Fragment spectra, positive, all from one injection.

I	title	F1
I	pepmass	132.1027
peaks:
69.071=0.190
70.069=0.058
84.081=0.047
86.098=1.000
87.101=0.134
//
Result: Tentatively Leucine, CC(C)CC(N)C(=O)O or a related isomer (C6H13NO2, [M+H]+). Likely class: Carboxylic acids and derivatives. (p = 0.62). Observed at 0.3 min.
Structure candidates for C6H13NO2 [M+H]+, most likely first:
  Leucine, CC(C)CC(N)C(=O)O: 0.62
  Isoleucine, CCC(C)C(N)C(=O)O: 0.05
  something else: 0.33
Annotated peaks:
  86.098 = C5H12N+ loss of CH2O2
  84.081 = C5H10N+ loss of CH4O2
  69.071 = C5H9+ loss of CH5NO2

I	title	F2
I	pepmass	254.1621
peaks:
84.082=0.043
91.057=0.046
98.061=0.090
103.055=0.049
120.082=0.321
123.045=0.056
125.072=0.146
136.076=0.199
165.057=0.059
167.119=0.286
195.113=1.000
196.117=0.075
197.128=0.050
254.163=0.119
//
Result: Tentatively Verpacamide A, NC(N)=NCCCC1NC(=O)C2CCCN2C1=O or a related isomer (C11H19N5O2, [M+H]+). (p = 0.68). Observed at 0.4 min.
Structure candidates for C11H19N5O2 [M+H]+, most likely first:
  Verpacamide A, NC(N)=NCCCC1NC(=O)C2CCCN2C1=O: 0.68
  something else: 0.32
Annotated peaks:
  254.163 = precursor
  195.113 = C10H15N2O2+ loss of CH5N3
  167.119 = C9H15N2O+ loss of C2H5N3O
  136.076 = C8H10NO+ loss of C3H10N4O
  125.072 = C6H9N2O+ loss of C5H11N3O
  123.045 = C7H7O2+ loss of C4H13N5
  120.082 = C8H10N+ loss of C3H10N4O2
  103.055 = C8H7+ loss of C3H13N5O2
  98.061 = C5H8NO+ loss of C6H12N4O
  84.082 = C5H10N+ loss of C6H10N4O2

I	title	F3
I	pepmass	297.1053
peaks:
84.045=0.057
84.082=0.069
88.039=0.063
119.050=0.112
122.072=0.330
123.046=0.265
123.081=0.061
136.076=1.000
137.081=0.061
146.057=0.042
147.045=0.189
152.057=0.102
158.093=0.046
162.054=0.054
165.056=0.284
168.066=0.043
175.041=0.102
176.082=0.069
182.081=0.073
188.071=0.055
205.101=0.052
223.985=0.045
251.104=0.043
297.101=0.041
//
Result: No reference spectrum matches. Formula: undetermined. Small ions: 88.039 C3H6NO2+, 84.045 C4H6NO+. Observed at 0.5 min.

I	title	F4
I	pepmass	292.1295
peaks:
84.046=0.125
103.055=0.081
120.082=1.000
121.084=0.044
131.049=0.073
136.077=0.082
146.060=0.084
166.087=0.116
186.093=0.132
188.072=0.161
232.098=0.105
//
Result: The ion is C14H18N3O4+. Likely class: Carboxylic acids and derivatives. A better scan would help confirm this. (p = 0.93). Observed at 1.5 min.
Structure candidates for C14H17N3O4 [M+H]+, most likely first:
  NC(CO)C(=O)NC(Cc1c[nH]c2ccccc12)C(=O)O: 0.30
  Trp-Ser, NC(Cc1c[nH]c2ccccc12)C(=O)NC(CO)C(=O)O: 0.03
  something else: 0.67
Annotated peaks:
  232.098 = C13H14NO3+ loss of CH4N2O
  188.072 = C11H10NO2+ loss of C3H8N2O2
  186.093 = C12H12NO+ loss of C2H6N2O3
  166.087 = C9H12NO2+ loss of C5H6N2O2
  146.060 = C9H8NO+ loss of C5H10N2O3
  136.077 = C8H10NO+ loss of C6H8N2O3
  131.049 = C9H7O+ loss of C5H11N3O3
  120.082 = C8H10N+ loss of C6H8N2O4
  103.055 = C8H7+ loss of C6H11N3O4
  84.046 = C4H6NO+

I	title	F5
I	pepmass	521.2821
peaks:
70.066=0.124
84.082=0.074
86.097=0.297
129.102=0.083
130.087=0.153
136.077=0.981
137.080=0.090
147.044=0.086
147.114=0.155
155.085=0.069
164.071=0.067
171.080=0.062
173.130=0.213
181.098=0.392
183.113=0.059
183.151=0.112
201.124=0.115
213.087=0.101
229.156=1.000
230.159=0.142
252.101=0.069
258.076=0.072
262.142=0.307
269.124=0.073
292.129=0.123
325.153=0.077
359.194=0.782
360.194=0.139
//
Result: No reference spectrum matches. Formula: undetermined. Small ions: 147.114 C6H15N2O2+, 86.097 C5H12N+, 84.082 C5H10N+, 70.066 C4H8N+. Observed at 2.8 min.

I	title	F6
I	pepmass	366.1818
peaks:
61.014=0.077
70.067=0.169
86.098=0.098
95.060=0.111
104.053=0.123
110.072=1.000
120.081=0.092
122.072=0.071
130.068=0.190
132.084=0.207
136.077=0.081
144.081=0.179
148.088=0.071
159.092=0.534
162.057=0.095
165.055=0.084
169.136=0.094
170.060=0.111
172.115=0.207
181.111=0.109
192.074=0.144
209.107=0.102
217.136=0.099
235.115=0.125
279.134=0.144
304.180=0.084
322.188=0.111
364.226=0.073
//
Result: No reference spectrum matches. Formula: undetermined. Small ions: 169.136 C9H17N2O+, 148.088 C8H10N3+, 122.072 C6H8N3+, 120.081 C8H10N+, 86.098 C5H12N+. Observed at 2.8 min.

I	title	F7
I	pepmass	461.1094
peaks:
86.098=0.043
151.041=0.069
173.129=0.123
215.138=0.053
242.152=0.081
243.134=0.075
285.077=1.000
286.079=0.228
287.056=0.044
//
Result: Likely formula C22H20O11 ([M+H]+, ion C22H21O11+). Likely class: Flavonoids. (p = 0.81). Observed at 3.1 min.
Annotated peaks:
  287.056 = C15H11O6+ loss of C7H10O5
  285.077 = C16H13O5+ loss of C6H8O6
  151.041 = C8H7O3+

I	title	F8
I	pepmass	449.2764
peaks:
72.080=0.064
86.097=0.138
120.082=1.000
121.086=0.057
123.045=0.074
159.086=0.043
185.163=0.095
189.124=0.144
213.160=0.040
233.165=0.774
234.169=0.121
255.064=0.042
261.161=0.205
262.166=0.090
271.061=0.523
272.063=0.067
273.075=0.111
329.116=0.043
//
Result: Tentative composition C23H37N4O5+. Likely class: Polypeptides. (p = 0.88). Observed at 3.3 min.
Structure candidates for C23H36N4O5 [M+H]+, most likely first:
  CCCC(NC(=O)C(NC(=O)C(N)Cc1ccccc1)C(C)CC)C(=O)NC(C)C(=O)O (in silico): 0.04
  CC(C)CC(NC(=O)C(N)Cc1ccccc1)C(=O)NC(C)C(=O)NC(C(=O)O)C(C)C: 0.04
  CCC(C)C(NC(=O)C(N)Cc1ccccc1)C(=O)NC(C(=O)NC(C)C(=O)O)C(C)C (in silico): 0.03
  something else: 0.89
Annotated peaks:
  261.161 = C15H21N2O2+ loss of C8H16N2O3
  233.165 = C14H21N2O+
  213.160 = C11H21N2O2+
  189.124 = C8H17N2O3+
  123.045 = C7H7O2+
  120.082 = C8H10N+
  86.097 = C5H12N+
  72.080 = C4H10N+

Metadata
Species: Mus musculus
MS platform: maXis
Material: feces
Health: unhealthy (Salmonella infected)
Extract: 50% methanol
Sex: male
Method: C18 reverse phase, positive ESI, Bruker maXis Impact
Time: day 11
Treatment: Salmonella infection
Project: SEED - Mouse Fecal Samples
